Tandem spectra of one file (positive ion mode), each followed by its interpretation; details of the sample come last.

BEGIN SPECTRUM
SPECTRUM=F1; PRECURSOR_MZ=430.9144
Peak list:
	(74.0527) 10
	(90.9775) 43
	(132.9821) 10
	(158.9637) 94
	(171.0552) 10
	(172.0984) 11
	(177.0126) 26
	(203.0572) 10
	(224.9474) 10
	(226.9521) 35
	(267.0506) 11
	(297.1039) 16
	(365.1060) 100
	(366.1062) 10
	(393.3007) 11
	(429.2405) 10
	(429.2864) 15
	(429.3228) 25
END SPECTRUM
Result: No confident match or formula. Retention time: 790 s.

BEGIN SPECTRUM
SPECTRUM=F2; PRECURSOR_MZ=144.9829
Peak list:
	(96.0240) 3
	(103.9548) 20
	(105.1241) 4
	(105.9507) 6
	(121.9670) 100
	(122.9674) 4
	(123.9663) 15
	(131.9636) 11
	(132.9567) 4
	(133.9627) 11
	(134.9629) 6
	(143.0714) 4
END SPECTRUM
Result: Reads as inorganic or metal-containing ion. Retention time: 822 s.

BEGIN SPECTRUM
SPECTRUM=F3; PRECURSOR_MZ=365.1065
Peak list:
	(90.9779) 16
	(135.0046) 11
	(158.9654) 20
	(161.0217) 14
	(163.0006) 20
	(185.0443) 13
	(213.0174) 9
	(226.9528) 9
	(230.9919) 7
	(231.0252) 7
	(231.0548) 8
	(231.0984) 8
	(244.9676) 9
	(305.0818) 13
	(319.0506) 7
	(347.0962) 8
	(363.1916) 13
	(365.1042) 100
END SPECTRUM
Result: Ion formula probably C12H22NaO11+. Retention time: 833 s.

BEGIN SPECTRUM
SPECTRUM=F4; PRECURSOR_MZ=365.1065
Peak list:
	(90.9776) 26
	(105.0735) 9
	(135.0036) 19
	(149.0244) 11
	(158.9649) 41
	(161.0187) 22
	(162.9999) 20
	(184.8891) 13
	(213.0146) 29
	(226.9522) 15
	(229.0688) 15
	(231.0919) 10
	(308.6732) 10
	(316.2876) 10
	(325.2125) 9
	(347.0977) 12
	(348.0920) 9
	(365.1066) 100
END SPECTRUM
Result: Ion formula probably C12H22NaO11+. This scan alone may not settle the call. Retention time: 835 s.

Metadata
Source: Homo sapiens
MS platform: maXis
Study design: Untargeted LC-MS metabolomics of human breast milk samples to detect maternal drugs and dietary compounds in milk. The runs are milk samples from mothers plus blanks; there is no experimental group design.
Sample: method: RPLC positive mode, maXis impact HD; material: breast milk
Study: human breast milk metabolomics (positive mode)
Tags: breast milk, prenatal, drugs
